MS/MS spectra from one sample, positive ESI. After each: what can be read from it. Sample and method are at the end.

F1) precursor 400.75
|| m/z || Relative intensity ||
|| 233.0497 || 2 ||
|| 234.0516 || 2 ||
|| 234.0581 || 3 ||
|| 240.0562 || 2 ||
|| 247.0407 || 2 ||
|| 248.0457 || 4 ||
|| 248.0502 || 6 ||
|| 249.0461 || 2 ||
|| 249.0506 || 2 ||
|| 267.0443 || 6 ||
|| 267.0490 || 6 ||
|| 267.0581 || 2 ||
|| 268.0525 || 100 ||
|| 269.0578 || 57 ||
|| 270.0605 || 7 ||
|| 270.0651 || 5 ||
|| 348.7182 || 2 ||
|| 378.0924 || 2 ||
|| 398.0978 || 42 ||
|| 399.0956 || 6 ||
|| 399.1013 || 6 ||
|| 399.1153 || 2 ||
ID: Likely inorganic or metal-containing ion. This scan alone may not settle the call. (p = 0.78). Retention time: 1836 s.

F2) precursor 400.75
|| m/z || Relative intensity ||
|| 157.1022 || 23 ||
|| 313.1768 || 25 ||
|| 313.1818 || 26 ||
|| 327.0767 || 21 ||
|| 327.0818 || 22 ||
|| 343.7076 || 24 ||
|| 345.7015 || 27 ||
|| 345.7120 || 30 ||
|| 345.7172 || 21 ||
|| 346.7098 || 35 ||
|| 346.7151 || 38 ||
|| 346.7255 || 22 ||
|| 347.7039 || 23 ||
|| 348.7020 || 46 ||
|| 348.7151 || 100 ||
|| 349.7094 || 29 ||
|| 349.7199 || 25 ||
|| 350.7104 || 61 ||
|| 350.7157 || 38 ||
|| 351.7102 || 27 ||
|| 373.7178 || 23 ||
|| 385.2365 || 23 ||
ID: Likely inorganic or metal-containing ion. (p = 0.65). Retention time: 1830 s.

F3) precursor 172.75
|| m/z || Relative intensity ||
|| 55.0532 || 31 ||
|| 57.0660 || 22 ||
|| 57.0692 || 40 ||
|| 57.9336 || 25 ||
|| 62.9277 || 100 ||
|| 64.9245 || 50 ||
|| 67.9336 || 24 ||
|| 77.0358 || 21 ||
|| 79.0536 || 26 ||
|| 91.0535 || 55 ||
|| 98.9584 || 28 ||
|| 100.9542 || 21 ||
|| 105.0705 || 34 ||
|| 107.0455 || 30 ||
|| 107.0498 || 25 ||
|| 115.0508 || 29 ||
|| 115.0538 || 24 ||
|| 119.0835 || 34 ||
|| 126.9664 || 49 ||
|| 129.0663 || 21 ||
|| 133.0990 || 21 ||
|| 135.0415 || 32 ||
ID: No annotation. Retention time: 1831 s.

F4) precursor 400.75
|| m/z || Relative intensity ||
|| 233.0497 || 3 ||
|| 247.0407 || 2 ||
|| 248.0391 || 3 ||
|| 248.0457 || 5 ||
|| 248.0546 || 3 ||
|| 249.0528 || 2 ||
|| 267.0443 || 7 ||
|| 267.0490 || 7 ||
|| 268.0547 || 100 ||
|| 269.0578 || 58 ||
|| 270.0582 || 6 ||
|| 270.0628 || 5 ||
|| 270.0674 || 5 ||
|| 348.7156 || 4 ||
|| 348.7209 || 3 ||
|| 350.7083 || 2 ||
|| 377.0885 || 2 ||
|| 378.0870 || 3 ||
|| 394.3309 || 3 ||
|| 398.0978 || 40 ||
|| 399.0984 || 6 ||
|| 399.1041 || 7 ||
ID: Likely inorganic or metal-containing ion. This scan alone may not settle the call. (p = 0.78). Retention time: 1835 s.

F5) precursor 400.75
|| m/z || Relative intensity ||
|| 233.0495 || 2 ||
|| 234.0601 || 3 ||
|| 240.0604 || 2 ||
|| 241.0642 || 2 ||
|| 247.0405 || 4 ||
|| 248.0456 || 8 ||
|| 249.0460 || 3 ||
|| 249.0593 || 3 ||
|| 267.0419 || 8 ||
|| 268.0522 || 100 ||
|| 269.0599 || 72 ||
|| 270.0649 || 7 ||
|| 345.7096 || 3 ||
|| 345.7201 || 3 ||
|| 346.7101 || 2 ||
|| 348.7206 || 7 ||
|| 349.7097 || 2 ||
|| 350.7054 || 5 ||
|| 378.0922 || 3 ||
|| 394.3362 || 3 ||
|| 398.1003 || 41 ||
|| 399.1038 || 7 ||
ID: Likely inorganic or metal-containing ion. This scan alone may not settle the call. (p = 0.78). Retention time: 1835 s.

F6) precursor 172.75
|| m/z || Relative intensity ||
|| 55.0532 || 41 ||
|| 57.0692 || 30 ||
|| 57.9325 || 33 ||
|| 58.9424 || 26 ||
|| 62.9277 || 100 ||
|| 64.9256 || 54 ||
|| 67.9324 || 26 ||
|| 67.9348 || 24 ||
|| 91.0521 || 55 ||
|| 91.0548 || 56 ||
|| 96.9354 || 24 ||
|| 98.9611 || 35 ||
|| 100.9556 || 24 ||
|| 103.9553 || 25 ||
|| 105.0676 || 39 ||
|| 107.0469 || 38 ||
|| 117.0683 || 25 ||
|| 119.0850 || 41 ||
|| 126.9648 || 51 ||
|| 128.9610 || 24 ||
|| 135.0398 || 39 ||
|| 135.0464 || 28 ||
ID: Unassigned. Retention time: 1830 s.

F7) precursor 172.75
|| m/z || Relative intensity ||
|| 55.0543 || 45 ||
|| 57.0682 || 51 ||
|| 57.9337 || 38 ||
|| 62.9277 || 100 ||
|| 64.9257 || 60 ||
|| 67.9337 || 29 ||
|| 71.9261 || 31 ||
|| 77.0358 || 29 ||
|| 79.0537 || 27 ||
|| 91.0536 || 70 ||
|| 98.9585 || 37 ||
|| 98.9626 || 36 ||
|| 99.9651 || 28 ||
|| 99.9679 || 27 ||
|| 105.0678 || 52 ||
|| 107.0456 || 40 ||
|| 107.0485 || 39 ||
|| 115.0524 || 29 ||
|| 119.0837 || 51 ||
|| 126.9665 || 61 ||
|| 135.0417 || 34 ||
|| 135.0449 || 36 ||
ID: No confident match or formula. Retention time: 1833 s.

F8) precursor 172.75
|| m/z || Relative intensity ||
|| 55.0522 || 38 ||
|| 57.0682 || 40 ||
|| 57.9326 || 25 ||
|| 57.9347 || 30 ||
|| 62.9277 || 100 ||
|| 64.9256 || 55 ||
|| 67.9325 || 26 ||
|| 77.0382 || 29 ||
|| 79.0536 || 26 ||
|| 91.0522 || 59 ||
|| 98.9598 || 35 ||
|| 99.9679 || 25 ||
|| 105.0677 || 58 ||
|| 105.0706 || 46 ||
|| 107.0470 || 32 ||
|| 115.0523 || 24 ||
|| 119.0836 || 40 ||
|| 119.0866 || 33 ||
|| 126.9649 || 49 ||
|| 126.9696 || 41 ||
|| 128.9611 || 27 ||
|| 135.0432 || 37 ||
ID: Not annotated. Retention time: 1836 s.

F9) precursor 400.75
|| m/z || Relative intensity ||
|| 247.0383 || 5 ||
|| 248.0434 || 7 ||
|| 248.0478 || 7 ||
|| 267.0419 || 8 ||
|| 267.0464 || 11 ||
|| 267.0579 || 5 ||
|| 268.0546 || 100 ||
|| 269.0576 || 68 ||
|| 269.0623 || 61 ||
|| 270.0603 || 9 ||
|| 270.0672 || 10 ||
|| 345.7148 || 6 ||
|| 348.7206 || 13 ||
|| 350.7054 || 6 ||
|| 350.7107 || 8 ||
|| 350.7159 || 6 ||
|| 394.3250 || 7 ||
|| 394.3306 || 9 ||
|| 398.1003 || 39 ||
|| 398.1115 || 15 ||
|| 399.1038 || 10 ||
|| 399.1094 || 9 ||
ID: Likely inorganic or metal-containing ion. This scan alone may not settle the call. (p = 0.78). Retention time: 1834 s.

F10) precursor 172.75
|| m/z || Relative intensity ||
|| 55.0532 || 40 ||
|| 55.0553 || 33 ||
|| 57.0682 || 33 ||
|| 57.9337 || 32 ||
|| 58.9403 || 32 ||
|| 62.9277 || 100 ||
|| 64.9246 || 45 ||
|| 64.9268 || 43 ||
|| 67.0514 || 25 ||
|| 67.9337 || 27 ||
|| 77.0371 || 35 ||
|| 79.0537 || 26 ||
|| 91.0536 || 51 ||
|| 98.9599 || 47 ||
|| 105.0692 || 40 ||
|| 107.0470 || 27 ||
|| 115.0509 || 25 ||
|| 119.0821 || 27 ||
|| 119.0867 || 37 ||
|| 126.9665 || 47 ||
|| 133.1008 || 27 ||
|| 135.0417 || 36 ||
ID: Not annotated. Retention time: 1836 s.

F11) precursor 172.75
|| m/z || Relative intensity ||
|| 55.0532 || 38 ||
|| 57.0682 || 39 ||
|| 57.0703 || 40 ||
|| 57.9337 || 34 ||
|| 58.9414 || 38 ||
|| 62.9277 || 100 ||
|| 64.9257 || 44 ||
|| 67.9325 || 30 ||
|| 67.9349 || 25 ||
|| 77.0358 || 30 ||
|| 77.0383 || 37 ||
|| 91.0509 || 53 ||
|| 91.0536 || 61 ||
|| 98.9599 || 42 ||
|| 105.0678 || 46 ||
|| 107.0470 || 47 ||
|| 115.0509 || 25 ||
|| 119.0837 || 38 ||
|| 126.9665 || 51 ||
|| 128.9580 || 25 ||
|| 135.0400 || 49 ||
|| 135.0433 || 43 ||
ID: Unknown. Retention time: 1832 s.

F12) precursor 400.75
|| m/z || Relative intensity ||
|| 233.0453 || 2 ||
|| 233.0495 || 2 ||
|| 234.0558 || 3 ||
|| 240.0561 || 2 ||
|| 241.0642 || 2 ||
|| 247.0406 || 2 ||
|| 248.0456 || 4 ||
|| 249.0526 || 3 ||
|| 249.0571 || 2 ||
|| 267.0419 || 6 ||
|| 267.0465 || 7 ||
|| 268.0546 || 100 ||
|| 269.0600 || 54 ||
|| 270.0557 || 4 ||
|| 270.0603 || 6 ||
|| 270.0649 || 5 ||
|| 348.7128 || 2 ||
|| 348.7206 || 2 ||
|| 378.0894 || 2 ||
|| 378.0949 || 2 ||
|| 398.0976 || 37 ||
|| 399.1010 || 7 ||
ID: Likely inorganic or metal-containing ion. This scan alone may not settle the call. (p = 0.78). Retention time: 1837 s.

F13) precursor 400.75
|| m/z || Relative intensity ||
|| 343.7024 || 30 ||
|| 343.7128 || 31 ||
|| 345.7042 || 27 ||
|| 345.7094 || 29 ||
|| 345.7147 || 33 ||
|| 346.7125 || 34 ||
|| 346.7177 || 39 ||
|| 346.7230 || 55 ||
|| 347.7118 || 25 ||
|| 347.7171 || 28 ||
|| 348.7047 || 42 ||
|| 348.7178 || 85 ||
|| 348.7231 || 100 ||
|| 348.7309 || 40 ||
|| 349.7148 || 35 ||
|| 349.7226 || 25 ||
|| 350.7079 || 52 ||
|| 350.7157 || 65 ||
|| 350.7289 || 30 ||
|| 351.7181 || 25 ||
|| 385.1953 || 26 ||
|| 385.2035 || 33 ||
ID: Likely inorganic or metal-containing ion. (p = 0.65). Retention time: 1829 s.

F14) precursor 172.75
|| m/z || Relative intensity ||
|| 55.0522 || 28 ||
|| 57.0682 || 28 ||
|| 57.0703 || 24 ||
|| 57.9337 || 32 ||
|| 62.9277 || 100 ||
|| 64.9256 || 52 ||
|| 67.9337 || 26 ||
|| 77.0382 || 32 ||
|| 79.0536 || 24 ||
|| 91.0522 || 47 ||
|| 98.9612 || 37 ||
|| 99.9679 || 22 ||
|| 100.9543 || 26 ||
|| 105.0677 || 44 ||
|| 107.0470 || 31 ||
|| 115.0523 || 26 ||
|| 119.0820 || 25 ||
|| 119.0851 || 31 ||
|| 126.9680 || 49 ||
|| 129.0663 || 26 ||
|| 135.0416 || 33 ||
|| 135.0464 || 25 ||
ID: Unknown. Retention time: 1834 s.

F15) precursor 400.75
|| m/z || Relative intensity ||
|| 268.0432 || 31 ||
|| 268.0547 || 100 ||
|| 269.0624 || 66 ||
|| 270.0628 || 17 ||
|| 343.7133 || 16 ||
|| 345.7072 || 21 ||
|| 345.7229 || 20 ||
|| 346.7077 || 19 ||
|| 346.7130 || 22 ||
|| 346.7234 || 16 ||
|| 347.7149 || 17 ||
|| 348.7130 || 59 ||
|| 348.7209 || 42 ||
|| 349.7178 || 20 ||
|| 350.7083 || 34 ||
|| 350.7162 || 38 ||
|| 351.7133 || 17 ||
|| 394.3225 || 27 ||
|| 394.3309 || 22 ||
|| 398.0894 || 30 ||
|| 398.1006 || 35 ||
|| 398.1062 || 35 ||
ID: Likely inorganic or metal-containing ion. This scan alone may not settle the call. (p = 0.78). Retention time: 1833 s.

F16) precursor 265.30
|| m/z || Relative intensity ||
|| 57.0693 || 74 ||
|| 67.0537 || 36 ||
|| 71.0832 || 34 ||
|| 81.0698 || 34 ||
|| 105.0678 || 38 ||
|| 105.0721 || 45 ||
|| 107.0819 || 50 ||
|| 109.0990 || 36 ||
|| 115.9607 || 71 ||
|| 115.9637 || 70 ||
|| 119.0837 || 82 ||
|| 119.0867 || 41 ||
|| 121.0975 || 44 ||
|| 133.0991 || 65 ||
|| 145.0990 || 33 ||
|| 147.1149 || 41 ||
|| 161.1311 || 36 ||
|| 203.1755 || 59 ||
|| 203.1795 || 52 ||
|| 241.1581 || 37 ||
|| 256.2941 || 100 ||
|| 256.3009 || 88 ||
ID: Unassigned. Retention time: 1836 s.

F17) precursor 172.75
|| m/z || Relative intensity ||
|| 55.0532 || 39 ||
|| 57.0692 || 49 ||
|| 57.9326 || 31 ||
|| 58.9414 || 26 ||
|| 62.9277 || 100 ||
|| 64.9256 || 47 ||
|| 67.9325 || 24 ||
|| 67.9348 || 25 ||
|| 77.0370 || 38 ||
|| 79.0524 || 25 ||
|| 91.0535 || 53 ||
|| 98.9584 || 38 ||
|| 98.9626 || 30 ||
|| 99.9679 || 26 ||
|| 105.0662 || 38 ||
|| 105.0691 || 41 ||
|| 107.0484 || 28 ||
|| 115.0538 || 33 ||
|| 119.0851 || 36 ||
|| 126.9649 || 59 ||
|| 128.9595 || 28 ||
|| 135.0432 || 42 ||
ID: No confident match or formula. Retention time: 1834 s.

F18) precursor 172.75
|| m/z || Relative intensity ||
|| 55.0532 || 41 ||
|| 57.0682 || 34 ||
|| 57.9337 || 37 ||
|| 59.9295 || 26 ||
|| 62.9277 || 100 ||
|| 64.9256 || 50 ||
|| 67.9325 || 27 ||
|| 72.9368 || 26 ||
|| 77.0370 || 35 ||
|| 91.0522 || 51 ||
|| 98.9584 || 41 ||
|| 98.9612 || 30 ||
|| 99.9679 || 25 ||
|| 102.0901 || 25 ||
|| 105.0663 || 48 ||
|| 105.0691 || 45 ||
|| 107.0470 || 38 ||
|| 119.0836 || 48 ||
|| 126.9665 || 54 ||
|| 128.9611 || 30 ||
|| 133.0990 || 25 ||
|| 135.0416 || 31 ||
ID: No confident match or formula. Retention time: 1837 s.

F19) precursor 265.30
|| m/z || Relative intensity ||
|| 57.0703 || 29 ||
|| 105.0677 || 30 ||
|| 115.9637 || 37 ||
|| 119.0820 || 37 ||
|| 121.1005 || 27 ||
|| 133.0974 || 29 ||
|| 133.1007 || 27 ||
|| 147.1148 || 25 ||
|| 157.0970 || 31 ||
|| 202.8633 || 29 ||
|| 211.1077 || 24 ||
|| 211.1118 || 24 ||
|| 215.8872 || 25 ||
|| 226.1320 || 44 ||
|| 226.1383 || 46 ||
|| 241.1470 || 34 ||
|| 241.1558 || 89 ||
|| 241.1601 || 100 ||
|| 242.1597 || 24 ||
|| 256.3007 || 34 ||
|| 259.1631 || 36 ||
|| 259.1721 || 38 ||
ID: Low-mass fragments fit 57.0703 C4H9+. Retention time: 1837 s.

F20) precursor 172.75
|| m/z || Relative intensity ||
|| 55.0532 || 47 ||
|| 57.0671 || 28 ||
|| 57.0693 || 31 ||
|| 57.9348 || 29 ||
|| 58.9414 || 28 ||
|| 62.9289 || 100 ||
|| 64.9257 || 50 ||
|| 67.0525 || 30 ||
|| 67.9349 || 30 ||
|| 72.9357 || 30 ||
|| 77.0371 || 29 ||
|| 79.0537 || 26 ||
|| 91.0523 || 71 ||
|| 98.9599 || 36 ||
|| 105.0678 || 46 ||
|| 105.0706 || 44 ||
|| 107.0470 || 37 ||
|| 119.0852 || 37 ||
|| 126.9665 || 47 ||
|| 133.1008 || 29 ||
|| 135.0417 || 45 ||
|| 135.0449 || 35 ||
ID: Not annotated. Retention time: 1835 s.

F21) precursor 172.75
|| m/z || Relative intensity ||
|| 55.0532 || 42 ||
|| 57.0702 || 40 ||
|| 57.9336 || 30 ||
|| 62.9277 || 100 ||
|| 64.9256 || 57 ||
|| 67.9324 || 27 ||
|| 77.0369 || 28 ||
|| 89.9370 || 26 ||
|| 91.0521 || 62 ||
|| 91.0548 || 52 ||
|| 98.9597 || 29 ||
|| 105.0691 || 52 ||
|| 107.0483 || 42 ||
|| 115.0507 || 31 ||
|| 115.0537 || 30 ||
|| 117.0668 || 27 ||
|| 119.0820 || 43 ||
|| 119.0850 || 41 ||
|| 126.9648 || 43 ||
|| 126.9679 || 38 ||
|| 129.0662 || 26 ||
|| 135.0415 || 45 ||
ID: Unassigned. Retention time: 1830 s.

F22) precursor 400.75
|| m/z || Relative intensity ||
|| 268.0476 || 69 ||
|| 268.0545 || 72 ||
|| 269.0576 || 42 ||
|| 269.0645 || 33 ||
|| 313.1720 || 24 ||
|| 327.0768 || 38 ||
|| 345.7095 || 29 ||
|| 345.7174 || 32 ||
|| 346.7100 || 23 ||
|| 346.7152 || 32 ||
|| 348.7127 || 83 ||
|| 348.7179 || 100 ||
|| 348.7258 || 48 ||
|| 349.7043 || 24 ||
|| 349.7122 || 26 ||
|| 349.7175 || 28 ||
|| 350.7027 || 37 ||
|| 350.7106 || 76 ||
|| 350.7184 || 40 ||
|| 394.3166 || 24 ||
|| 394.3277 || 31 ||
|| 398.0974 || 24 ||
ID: Likely inorganic or metal-containing ion. This scan alone may not settle the call. (p = 0.78). Retention time: 1832 s.

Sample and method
Organism listed for the study: Water
Method: in-house method, reversed-phase LC-HRMS
Material: drinking water passive sampler extract
